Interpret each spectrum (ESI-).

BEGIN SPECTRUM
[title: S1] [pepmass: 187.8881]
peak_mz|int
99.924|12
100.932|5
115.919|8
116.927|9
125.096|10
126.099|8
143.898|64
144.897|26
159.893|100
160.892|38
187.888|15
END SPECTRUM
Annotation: Reads as inorganic or metal-containing ion. Estimated probability 0.80. tR 1302 s. CE 21.5.

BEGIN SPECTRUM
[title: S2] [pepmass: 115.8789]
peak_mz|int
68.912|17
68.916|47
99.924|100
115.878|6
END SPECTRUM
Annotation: Reads as inorganic or metal-containing ion. Estimated probability 0.80. The spectrum may be mixed. tR 1288 s. CE 21.5.

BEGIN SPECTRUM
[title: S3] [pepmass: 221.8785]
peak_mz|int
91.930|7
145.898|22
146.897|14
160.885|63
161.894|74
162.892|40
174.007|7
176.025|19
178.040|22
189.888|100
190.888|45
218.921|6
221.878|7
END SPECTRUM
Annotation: Reads as inorganic or metal-containing ion. Estimated probability 0.80. tR 1302 s. CE 21.5.

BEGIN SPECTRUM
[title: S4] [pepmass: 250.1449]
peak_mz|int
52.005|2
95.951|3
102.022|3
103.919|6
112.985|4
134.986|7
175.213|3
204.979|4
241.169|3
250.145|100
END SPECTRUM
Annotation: Reads as inorganic or metal-containing ion. Estimated probability 0.80. tR 1299 s. CE 21.5.

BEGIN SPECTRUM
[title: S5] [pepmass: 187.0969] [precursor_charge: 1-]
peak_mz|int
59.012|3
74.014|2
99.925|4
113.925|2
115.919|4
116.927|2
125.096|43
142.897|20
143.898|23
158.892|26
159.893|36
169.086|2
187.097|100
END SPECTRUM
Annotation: Reads as inorganic or metal-containing ion. A better scan would help confirm this. Estimated probability 0.78. tR 1299 s. CE 21.5.

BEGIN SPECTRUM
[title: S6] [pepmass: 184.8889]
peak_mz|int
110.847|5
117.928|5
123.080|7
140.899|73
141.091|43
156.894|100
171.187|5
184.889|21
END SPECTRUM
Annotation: Precursor loses CO to 156.894, CO2 to 140.899. The spectrum may be mixed. tR 1298 s. CE 21.5.

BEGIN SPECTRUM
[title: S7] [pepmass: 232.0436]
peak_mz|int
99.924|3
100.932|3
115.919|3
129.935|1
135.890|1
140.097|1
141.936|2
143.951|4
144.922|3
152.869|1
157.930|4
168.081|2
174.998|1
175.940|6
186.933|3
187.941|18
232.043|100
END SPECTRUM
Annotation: Reads as inorganic or metal-containing ion. Estimated probability 0.80. tR 1287 s. CE 21.5.

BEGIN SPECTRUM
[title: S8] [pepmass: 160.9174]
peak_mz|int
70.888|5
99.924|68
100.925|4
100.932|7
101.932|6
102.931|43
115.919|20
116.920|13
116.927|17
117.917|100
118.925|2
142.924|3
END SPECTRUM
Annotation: Reads as inorganic or metal-containing ion. Estimated probability 0.80. The spectrum may be mixed. tR 1302 s. CE 21.5.

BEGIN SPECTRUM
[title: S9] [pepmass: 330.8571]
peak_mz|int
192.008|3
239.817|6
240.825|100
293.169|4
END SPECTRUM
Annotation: Reads as inorganic or metal-containing ion. Estimated probability 0.65. tR 1302 s. CE 21.5.

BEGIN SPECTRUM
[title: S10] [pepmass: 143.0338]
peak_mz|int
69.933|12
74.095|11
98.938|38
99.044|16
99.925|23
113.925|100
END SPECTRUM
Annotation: Reads as inorganic or metal-containing ion. Estimated probability 0.80. The spectrum may be mixed. tR 1296 s. CE 21.5.

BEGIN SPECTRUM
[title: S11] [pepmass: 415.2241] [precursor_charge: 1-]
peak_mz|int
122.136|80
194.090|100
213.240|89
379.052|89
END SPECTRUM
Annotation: Ion formula probably C23H31N2O5-. Some main peaks are unassigned, so the spectrum may be mixed. tR 1291 s. CE 21.5.

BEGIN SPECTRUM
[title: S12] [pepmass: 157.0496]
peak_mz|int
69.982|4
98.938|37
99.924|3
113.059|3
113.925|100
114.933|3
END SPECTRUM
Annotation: Reads as inorganic or metal-containing ion. Estimated probability 0.80. The spectrum may be mixed. tR 1301 s. CE 21.5.

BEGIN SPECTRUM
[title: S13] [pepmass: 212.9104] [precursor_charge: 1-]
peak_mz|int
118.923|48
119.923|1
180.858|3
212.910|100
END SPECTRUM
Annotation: Reads as inorganic or metal-containing ion. Estimated probability 0.80. tR 1303 s. CE 21.5.

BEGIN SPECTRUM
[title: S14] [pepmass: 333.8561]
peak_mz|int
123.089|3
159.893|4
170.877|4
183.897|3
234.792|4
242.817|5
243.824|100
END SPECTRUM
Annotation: Reads as inorganic or metal-containing ion. A better scan would help confirm this. Estimated probability 0.78. tR 1303 s. CE 21.5.

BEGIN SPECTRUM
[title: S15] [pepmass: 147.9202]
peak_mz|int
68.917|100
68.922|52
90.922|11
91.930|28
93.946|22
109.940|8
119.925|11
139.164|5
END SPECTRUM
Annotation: Reads as inorganic or metal-containing ion. A better scan would help confirm this. Estimated probability 0.78. tR 1289 s. CE 21.5.

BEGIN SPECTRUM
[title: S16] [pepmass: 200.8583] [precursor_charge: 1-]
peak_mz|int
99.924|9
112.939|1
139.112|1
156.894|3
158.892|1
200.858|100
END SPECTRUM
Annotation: Reads as inorganic or metal-containing ion. Estimated probability 0.80. tR 1301 s. CE 21.5.

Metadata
Species: Solanum lycopersicum
Mass spectrometer: Thermo Q Exactive Plus Orbitrap
Method: C30 reversed phase, negative mode
Extract: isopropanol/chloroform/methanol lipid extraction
Treatment: control (no waterlogging)
Strain: Moneymaker
Material: roots
Sample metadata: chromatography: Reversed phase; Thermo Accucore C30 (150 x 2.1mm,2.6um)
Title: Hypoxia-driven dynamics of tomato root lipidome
